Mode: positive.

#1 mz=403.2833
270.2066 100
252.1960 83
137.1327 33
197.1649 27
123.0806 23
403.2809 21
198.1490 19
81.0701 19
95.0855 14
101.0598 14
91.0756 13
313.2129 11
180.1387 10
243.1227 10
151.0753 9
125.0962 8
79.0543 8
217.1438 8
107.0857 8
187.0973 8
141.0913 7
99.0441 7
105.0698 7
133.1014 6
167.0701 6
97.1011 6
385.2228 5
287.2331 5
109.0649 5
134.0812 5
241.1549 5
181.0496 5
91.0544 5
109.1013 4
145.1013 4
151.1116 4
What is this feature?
Small ions: 141.0913 C8H13O2+, 137.1327 C10H17+, 133.1014 C10H13+, 125.0962 C8H13O+, 123.0806 C8H11O+, 109.0649 C7H9O+, 107.0857 C8H11+, 105.0698 C8H9+, 101.0598 C5H9O2+, 99.0441 C5H7O2+, 97.1011 C7H13+, 95.0855 C7H11+, 91.0756 C4H11O2+, 81.0701 C6H9+, 79.0543 C6H7+. No confident formula. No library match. RT = 3.9 min

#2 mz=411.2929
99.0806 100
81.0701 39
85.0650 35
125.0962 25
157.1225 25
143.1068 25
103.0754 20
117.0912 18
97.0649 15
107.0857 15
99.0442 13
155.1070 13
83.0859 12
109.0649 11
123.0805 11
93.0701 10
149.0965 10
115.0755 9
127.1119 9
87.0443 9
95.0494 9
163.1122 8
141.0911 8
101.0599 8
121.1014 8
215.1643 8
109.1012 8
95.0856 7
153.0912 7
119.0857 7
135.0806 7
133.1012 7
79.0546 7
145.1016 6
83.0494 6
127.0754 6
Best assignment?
Formula candidates: C24H43O3S+ 0.51. If C24H43O3S+: assigned ions: 215.1643 C12H23O3+, 163.1122 C11H15O+, 157.1225 C9H17O2+, 155.1070 C9H15O2+, 153.0912 C9H13O2+, 149.0965 C10H13O+, 145.1016 C11H13+, 143.1068 C8H15O2+, 141.0911 C8H13O2+, 135.0806 C9H11O+, 133.1012 C10H13+, 127.1119 C8H15O+, 127.0754 C7H11O2+, 125.0962 C8H13O+, 123.0805 C8H11O+, 121.1014 C9H13+, 119.0857 C9H11+, 117.0912 C6H13O2+, 115.0755 C6H11O2+, 109.1012 C8H13+, 109.0649 C7H9O+, 107.0857 C8H11+, 103.0754 C5H11O2+, 101.0599 C5H9O2+, 99.0806 C6H11O+, 99.0442 C5H7O2+, 97.0649 C6H9O+, 95.0856 C7H11+, 95.0494 C6H7O+, 93.0701 C7H9+, 87.0443 C4H7O2+, 85.0650 C5H9O+, 83.0859 C6H11+, 83.0494 C5H7O+, 81.0701 C6H9+, 79.0546 C6H7+. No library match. RT = 3.9 min

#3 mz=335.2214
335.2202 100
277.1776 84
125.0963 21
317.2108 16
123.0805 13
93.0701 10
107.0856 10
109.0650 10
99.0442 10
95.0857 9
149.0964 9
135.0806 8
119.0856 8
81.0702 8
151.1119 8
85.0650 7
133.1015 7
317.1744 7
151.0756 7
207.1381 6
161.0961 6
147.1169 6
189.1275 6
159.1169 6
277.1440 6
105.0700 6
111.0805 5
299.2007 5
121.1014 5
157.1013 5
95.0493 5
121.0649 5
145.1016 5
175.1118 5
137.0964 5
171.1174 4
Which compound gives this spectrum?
Ion formula probably C20H31O4+. A better scan would help confirm this. RT = 3.9 min.
Peaks:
  335.2202 C20H31O4+ precursor
  317.2108 C20H29O3+ (H2O lost)
  299.2007 C20H27O2+ (2 H2O lost)
  277.1440 C16H21O4+ (C4H10 lost)
  207.1381 C13H19O2+ (C7H12O2 lost)
  189.1275 C13H17O+ (C7H14O3 lost)
  175.1118 C12H15O+ (C8H16O3 lost)
  171.1174 C13H15+ (C7H16O4 lost)
  161.0961 C11H13O+ (C9H18O3 lost)
  159.1169 C12H15+ (C8H16O4 lost)
  157.1013 C12H13+ (C8H18O4 lost)
  151.1119 C10H15O+ (C10H16O3 lost)
  151.0756 C9H11O2+ (C11H20O2 lost)
  149.0964 C10H13O+ (C10H18O3 lost)
  147.1169 C11H15+ (C9H16O4 lost)
  145.1016 C11H13+ (C9H18O4 lost)
  137.0964 C9H13O+ (C11H18O3 lost)
  135.0806 C9H11O+
  133.1015 C10H13+
  125.0963 C8H13O+
  123.0805 C8H11O+
  121.1014 C9H13+
  121.0649 C8H9O+
  119.0856 C9H11+
  111.0805 C7H11O+
  109.0650 C7H9O+
  107.0856 C8H11+
  105.0700 C8H9+
  99.0442 C5H7O2+
  95.0857 C7H11+
  95.0493 C6H7O+
  93.0701 C7H9+
  85.0650 C5H9O+
  81.0702 C6H9+

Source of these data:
Species named by the depositors: Homo sapiens
Instrument: Q Exactive
This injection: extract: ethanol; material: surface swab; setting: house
Project: Homechem LCMS data
